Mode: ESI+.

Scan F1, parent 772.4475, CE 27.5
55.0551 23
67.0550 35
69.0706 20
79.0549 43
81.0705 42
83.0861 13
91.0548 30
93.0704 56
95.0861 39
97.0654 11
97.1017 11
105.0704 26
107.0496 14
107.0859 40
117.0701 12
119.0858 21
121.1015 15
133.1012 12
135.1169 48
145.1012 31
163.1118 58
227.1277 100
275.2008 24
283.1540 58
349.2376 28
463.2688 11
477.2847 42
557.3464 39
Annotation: Ion C39H66NO14+, likely [M+NH4]+ of C39H62O14; structure open.
Peaks:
  55.0551 C4H7+
  67.0550 C5H7+
  69.0706 C5H9+
  79.0549 C6H7+
  81.0705 C6H9+
  83.0861 C6H11+
  91.0548 C7H7+
  93.0704 C7H9+
  95.0861 C7H11+
  97.0654 C6H9O+
  97.1017 C7H13+
  105.0704 C8H9+
  107.0496 C7H7O+
  107.0859 C8H11+
  117.0701 C9H9+
  119.0858 C9H11+
  121.1015 C9H13+
  133.1012 C10H13+
  135.1169 C10H15+
  145.1012 C11H13+
  163.1118 C11H15O+
  227.1277 C12H19O4+
  275.2008 C18H27O2+
  283.1540 C15H23O5+
  349.2376 C21H33O4+
  463.2688 C26H39O7+
  477.2847 C27H41O7+

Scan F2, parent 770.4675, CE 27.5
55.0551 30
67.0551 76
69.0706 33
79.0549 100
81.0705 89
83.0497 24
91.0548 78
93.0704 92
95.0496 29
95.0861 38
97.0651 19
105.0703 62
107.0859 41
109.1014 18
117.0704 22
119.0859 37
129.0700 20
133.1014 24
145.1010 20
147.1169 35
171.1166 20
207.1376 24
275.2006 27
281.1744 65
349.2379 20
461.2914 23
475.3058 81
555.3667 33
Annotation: By mass alone: 147.1169 C11H15+, 145.1010 C11H13+, 133.1014 C10H13+, 129.0700 C10H9+, 119.0859 C9H11+, 117.0704 C9H9+, 109.1014 C8H13+, 107.0859 C8H11+, 105.0703 C8H9+, 97.0651 C6H9O+, 95.0861 C7H11+, 95.0496 C6H7O+, 93.0704 C7H9+, 91.0548 C7H7+, 83.0497 C5H7O+, 81.0705 C6H9+. Formula: undetermined. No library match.

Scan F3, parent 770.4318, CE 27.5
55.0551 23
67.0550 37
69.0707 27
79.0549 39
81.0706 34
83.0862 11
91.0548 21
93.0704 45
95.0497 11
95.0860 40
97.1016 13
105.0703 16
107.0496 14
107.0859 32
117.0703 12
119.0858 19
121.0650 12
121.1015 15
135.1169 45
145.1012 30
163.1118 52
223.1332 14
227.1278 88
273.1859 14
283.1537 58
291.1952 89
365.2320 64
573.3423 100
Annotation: Ion C39H64NO14+, likely [M+NH4]+ of C39H60O14; structure open.
Peaks:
  55.0551 C4H7+
  67.0550 C5H7+
  69.0707 C5H9+
  79.0549 C6H7+
  81.0706 C6H9+
  83.0862 C6H11+
  91.0548 C7H7+
  93.0704 C7H9+
  95.0497 C6H7O+
  95.0860 C7H11+
  97.1016 C7H13+
  105.0703 C8H9+
  107.0496 C7H7O+
  107.0859 C8H11+
  117.0703 C9H9+
  119.0858 C9H11+
  121.0650 C8H9O+
  121.1015 C9H13+
  135.1169 C10H15+
  145.1012 C11H13+
  163.1118 C11H15O+
  223.1332 C13H19O3+
  227.1278 C12H19O4+
  273.1859 C18H25O2+
  283.1537 C15H23O5+
  291.1952 C18H27O3+
  365.2320 C21H33O5+
  573.3423 C33H49O8+

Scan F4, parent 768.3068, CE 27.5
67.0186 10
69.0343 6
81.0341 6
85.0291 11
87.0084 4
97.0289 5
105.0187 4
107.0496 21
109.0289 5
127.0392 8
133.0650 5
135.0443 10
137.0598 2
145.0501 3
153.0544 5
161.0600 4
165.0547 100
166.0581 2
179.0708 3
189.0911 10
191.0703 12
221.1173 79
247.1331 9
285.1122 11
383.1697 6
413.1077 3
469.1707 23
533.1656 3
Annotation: Ion formula probably C36H50NO17+.
Peaks:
  67.0186 C4H3O+
  69.0343 C4H5O+
  81.0341 C5H5O+
  85.0291 C4H5O2+
  97.0289 C5H5O2+
  107.0496 C7H7O+
  109.0289 C6H5O2+
  127.0392 C6H7O3+
  133.0650 C9H9O+
  135.0443 C8H7O2+
  153.0544 C8H9O3+
  165.0547 C9H9O3+
  189.0911 C12H13O2+
  191.0703 C11H11O3+
  221.1173 C13H17O3+
  247.1331 C15H19O3+
  285.1122 C17H17O4+
  383.1697 C19H27O8+
  469.1707 C22H29O11+
Candidates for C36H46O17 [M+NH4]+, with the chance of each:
  CC=C1C(OC2OC(COC(C)=O)C(OC(C)=O)C(OC(C)=O)C2OC(C)=O)OC=C(C(=O)OC)C1CC(=O)OCCCc1ccc(OC)c(OC)c1: 0.19
  not listed: 0.81

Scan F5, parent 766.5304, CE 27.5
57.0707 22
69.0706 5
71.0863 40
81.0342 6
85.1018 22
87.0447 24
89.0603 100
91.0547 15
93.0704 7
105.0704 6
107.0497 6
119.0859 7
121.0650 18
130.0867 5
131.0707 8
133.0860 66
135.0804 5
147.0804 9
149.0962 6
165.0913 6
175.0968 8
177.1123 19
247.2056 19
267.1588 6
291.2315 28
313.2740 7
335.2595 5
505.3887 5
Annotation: [M+NH4]+ of C39H72O13; a weak lead is CCCCCCCCCc1ccc(OCCOCCOCCOCCOCCOCCOCCOCCOCCOCCOCCOCCO)cc1 or something close to it.
Peaks:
  57.0707 C4H9+
  69.0706 C5H9+
  71.0863 C5H11+
  81.0342 C5H5O+
  85.1018 C6H13+
  87.0447 C4H7O2+
  89.0603 C4H9O2+
  91.0547 C7H7+
  93.0704 C7H9+
  105.0704 C8H9+
  107.0497 C7H7O+
  119.0859 C9H11+
  121.0650 C8H9O+
  131.0707 C6H11O3+
  133.0860 C6H13O3+
  135.0804 C9H11O+
  147.0804 C10H11O+
  149.0962 C10H13O+
  165.0913 C10H13O2+
  175.0968 C8H15O4+
  177.1123 C8H17O4+
  247.2056 C17H27O+
  267.1588 C15H23O4+
  291.2315 C19H31O2+
  313.2740 C19H37O3+
  335.2595 C21H35O3+
Candidates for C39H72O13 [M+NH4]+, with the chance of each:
  CCCCCCCCCc1ccc(OCCOCCOCCOCCOCCOCCOCCOCCOCCOCCOCCOCCO)cc1: 0.33
  CCCCCCC(C)(C)c1ccc(OCCOCCOCCOCCOCCOCCOCCOCCOCCOCCOCCOCCO)cc1: 0.04
  not listed: 0.63

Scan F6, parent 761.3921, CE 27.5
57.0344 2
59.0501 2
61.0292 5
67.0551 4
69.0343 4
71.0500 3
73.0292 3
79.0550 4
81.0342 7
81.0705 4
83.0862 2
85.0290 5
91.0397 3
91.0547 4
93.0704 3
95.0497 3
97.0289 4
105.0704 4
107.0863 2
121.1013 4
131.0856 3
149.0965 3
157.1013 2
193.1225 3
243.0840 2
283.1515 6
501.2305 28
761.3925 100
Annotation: Ion C35H62NaO16+, likely [M+Na]+ of C35H62O16; structure open.
Peaks:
  57.0344 C3H5O+
  59.0501 C3H7O+
  61.0292 C2H5O2+
  67.0551 C5H7+
  69.0343 C4H5O+
  71.0500 C4H7O+
  73.0292 C3H5O2+
  79.0550 C6H7+
  81.0342 C5H5O+
  81.0705 C6H9+
  83.0862 C6H11+
  85.0290 C4H5O2+
  91.0397 C3H7O3+
  91.0547 C7H7+
  93.0704 C7H9+
  95.0497 C6H7O+
  97.0289 C5H5O2+
  105.0704 C8H9+
  107.0863 C8H11+
  121.1013 C9H13+
  131.0856 C10H11+
  149.0965 C10H13O+
  157.1013 C12H13+
  193.1225 C12H17O2+
  243.0840 C9H16NaO6+
  283.1515 C13H24NaO5+
  501.2305 C22H38NaO11+
  761.3925 precursor

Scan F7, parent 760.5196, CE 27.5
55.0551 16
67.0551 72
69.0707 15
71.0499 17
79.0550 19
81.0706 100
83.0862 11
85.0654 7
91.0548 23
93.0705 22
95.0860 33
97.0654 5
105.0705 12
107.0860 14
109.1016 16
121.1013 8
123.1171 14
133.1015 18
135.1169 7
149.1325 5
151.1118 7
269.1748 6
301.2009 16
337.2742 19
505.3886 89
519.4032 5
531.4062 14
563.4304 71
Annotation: Ion C40H74NO12+, likely [M+NH4]+ of C40H70O12; structure open.
Peaks:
  55.0551 C4H7+
  67.0551 C5H7+
  69.0707 C5H9+
  71.0499 C4H7O+
  79.0550 C6H7+
  81.0706 C6H9+
  83.0862 C6H11+
  85.0654 C5H9O+
  91.0548 C7H7+
  93.0705 C7H9+
  95.0860 C7H11+
  97.0654 C6H9O+
  105.0705 C8H9+
  107.0860 C8H11+
  109.1016 C8H13+
  121.1013 C9H13+
  123.1171 C9H15+
  133.1015 C10H13+
  135.1169 C10H15+
  149.1325 C11H17+
  151.1118 C10H15O+
  269.1748 C15H25O4+
  301.2009 C16H29O5+
  337.2742 C21H37O3+
  505.3886 C31H53O5+
  563.4304 C34H59O6+

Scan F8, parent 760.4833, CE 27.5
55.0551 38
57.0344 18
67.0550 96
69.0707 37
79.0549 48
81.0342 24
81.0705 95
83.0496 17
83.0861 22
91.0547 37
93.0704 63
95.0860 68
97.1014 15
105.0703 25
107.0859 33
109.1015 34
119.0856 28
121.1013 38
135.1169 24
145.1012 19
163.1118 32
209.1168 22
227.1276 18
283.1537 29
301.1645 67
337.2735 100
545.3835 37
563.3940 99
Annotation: By mass alone: 163.1118 C11H15O+, 145.1012 C11H13+, 135.1169 C10H15+, 121.1013 C9H13+, 119.0856 C9H11+, 109.1015 C8H13+, 107.0859 C8H11+, 105.0703 C8H9+, 97.1014 C7H13+, 95.0860 C7H11+, 93.0704 C7H9+, 91.0547 C7H7+, 83.0861 C6H11+, 83.0496 C5H7O+, 79.0549 C6H7+. Formula: undetermined. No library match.

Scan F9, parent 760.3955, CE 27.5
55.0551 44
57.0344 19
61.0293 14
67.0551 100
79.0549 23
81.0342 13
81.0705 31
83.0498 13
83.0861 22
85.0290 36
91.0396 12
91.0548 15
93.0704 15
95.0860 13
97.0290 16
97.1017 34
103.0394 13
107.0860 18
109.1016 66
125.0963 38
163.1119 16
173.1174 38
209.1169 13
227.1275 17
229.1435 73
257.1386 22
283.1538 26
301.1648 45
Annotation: By mass alone: 173.1174 C9H17O3+, 163.1119 C11H15O+, 125.0963 C8H13O+, 109.1016 C8H13+, 107.0860 C8H11+, 103.0394 C4H7O3+, 97.1017 C7H13+, 97.0290 C5H5O2+, 95.0860 C7H11+, 93.0704 C7H9+, 91.0548 C7H7+, 91.0396 C3H7O3+, 85.0290 C4H5O2+, 83.0861 C6H11+, 81.0705 C6H9+. Formula: undetermined. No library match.

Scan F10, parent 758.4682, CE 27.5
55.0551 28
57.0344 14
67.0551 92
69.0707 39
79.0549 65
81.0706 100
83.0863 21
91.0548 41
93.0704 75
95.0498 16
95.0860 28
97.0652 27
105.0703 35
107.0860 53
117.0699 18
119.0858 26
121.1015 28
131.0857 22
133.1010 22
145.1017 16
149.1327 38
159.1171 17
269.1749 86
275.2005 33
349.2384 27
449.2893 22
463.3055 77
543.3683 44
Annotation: Ion formula probably C39H68NO13+.
Peaks:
  55.0551 C4H7+
  57.0344 C3H5O+
  67.0551 C5H7+
  69.0707 C5H9+
  79.0549 C6H7+
  81.0706 C6H9+
  83.0863 C6H11+
  91.0548 C7H7+
  93.0704 C7H9+
  95.0498 C6H7O+
  95.0860 C7H11+
  97.0652 C6H9O+
  105.0703 C8H9+
  107.0860 C8H11+
  117.0699 C9H9+
  119.0858 C9H11+
  121.1015 C9H13+
  131.0857 C10H11+
  133.1010 C10H13+
  145.1017 C11H13+
  149.1327 C11H17+
  159.1171 C12H15+
  269.1749 C15H25O4+
  275.2005 C18H27O2+
  349.2384 C21H33O4+
  449.2893 C26H41O6+
  463.3055 C27H43O6+

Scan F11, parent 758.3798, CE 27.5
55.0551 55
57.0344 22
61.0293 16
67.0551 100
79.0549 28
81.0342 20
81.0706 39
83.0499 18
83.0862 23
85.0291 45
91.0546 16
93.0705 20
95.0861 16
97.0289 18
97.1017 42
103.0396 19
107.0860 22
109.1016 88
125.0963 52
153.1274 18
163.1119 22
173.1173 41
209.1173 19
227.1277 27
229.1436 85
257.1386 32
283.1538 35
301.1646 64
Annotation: By mass alone: 173.1173 C9H17O3+, 163.1119 C11H15O+, 153.1274 C10H17O+, 125.0963 C8H13O+, 109.1016 C8H13+, 107.0860 C8H11+, 103.0396 C4H7O3+, 97.1017 C7H13+, 97.0289 C5H5O2+, 95.0861 C7H11+, 93.0705 C7H9+, 91.0546 C7H7+. Formula: undetermined. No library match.

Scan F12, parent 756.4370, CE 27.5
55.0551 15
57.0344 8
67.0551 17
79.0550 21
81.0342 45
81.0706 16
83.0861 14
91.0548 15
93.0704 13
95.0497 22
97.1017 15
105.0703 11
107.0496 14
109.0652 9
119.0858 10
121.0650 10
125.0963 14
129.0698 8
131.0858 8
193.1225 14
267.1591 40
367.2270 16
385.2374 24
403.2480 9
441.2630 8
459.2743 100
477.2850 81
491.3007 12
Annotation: By mass alone: 131.0858 C10H11+, 129.0698 C10H9+, 125.0963 C8H13O+, 121.0650 C8H9O+, 119.0858 C9H11+, 109.0652 C7H9O+, 107.0496 C7H7O+, 105.0703 C8H9+, 97.1017 C7H13+, 95.0497 C6H7O+, 93.0704 C7H9+, 91.0548 C7H7+, 83.0861 C6H11+. Formula: undetermined. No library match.

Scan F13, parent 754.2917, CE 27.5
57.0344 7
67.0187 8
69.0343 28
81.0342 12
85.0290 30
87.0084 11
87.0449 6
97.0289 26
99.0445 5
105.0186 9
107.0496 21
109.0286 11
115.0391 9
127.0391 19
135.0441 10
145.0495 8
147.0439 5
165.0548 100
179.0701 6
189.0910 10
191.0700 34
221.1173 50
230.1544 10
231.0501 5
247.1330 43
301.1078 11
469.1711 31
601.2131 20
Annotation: Ion formula probably C35H48NO17+.
Peaks:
  57.0344 C3H5O+
  67.0187 C4H3O+
  69.0343 C4H5O+
  81.0342 C5H5O+
  85.0290 C4H5O2+
  87.0084 C3H3O3+
  87.0449 C4H7O2+
  97.0289 C5H5O2+
  99.0445 C5H7O2+
  105.0186 C3H5O4+
  107.0496 C7H7O+
  109.0286 C6H5O2+
  115.0391 C5H7O3+
  127.0391 C6H7O3+
  135.0441 C8H7O2+
  145.0495 C6H9O4+
  147.0439 C9H7O2+
  165.0548 C9H9O3+
  179.0701 C10H11O3+
  189.0910 C12H13O2+
  191.0700 C11H11O3+
  221.1173 C13H17O3+
  230.1544 C15H20NO+
  231.0501 C9H11O7+
  247.1330 C15H19O3+
  301.1078 C17H17O5+
  469.1711 C22H29O11+
  601.2131 C27H37O15+

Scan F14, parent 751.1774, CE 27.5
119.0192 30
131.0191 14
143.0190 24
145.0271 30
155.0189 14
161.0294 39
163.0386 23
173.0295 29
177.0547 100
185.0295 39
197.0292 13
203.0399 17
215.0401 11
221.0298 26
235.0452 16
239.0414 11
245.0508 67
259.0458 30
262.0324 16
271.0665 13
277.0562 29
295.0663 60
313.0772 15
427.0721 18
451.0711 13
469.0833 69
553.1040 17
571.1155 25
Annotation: Losses from the precursor: C6H12O6 to 571.1155, C12H20O10 to 427.0721. Formula: undetermined. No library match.

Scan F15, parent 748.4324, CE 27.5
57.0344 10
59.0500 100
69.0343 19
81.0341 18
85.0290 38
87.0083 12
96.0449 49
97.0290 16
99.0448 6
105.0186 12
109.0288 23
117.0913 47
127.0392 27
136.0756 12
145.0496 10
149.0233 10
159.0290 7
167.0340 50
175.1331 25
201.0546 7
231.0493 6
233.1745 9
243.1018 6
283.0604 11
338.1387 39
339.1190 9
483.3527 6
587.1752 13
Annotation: By mass alone: 159.0290 C6H7O5+, 149.0233 C8H5O3+, 145.0496 C6H9O4+, 136.0756 C8H10NO+, 127.0392 C6H7O3+, 117.0913 C6H13O2+, 109.0288 C6H5O2+, 105.0186 C3H5O4+, 97.0290 C5H5O2+, 96.0449 C5H6NO+, 87.0083 C3H3O3+, 85.0290 C4H5O2+. Formula: undetermined. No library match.

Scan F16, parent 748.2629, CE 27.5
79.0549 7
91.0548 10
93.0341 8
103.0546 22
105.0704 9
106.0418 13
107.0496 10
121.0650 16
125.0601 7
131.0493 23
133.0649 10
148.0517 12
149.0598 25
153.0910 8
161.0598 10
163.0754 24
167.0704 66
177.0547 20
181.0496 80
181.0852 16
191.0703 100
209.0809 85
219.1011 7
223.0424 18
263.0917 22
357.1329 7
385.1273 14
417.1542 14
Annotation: Candidate ion formulas, none certain: C36H46NO14S+ (96% of fragment height). Assuming C36H46NO14S+: fragment formulas: 417.1542 C22H25O8+, 385.1273 C25H21O2S+, 263.0917 C14H15O5+, 223.0424 C11H11O3S+, 219.1011 C13H15O3+, 209.0809 C11H13O4+, 191.0703 C11H11O3+, 181.0496 C9H9O4+, 177.0547 C10H9O3+, 167.0704 C9H11O3+, 163.0754 C10H11O2+, 161.0598 C10H9O2+, 153.0910 C9H13O2+, 149.0598 C9H9O2+, 133.0649 C9H9O+, 131.0493 C9H7O+, 125.0601 C7H9O2+, 121.0650 C8H9O+, 107.0496 C7H7O+, 105.0704 C8H9+, 103.0546 C8H7+, 93.0341 C6H5O+, 91.0548 C7H7+, 79.0549 C6H7+. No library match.

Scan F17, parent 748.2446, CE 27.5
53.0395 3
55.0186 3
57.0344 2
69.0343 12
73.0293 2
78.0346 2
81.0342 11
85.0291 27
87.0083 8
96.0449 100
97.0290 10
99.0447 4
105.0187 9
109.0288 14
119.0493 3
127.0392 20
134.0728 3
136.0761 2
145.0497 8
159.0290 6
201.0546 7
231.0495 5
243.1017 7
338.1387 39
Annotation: Candidate ion formulas, none certain: C35H42NO17+ (74% of fragment height). Assuming C35H42NO17+: peaks explained: 338.1387 C20H20NO4+, 243.1017 C15H15O3+, 231.0495 C9H11O7+, 201.0546 C12H9O3+, 159.0290 C6H7O5+, 145.0497 C6H9O4+, 127.0392 C6H7O3+, 109.0288 C6H5O2+, 105.0187 C3H5O4+, 99.0447 C5H7O2+, 97.0290 C5H5O2+, 87.0083 C3H3O3+, 85.0291 C4H5O2+, 81.0342 C5H5O+, 69.0343 C4H5O+. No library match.

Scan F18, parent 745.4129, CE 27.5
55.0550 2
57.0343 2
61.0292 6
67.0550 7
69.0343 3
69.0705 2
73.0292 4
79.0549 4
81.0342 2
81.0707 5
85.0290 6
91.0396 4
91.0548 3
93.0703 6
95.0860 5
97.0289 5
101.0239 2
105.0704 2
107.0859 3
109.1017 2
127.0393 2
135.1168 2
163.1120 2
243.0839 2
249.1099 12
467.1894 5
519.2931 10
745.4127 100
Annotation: Ion C39H62NaO12+, likely [M+Na]+ of C39H62O12; structure open.
Peaks:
  55.0550 C4H7+
  57.0343 C3H5O+
  61.0292 C2H5O2+
  67.0550 C5H7+
  69.0343 C4H5O+
  69.0705 C5H9+
  73.0292 C3H5O2+
  79.0549 C6H7+
  81.0342 C5H5O+
  81.0707 C6H9+
  85.0290 C4H5O2+
  91.0396 C3H7O3+
  91.0548 C7H7+
  93.0703 C7H9+
  95.0860 C7H11+
  97.0289 C5H5O2+
  101.0239 C4H5O3+
  105.0704 C8H9+
  107.0859 C8H11+
  109.1017 C8H13+
  127.0393 C6H7O3+
  135.1168 C10H15+
  163.1120 C11H15O+
  243.0839 C9H16NaO6+
  249.1099 C12H18NaO4+
  467.1894 C21H32NaO10+
  519.2931 C27H44NaO8+
  745.4127 precursor

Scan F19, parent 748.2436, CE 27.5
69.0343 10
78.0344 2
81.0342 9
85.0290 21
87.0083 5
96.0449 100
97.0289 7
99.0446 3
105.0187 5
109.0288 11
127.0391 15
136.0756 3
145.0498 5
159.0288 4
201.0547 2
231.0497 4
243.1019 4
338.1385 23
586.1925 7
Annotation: Candidate ion formulas, none certain: C35H42NO17+ (83% of fragment height). Assuming C35H42NO17+: peaks explained: 586.1925 C29H32NO12+, 338.1385 C20H20NO4+, 145.0498 C6H9O4+, 127.0391 C6H7O3+, 109.0288 C6H5O2+, 105.0187 C3H5O4+, 97.0289 C5H5O2+, 87.0083 C3H3O3+, 85.0290 C4H5O2+, 81.0342 C5H5O+, 69.0343 C4H5O+. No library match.

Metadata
Source given for the study: Artocarpus heterophyllus
Mass spectrometer: Q Exactive
Data set: Reference metabolome of Artocarpus heterophyllus, several tissues, redundant spectra removed
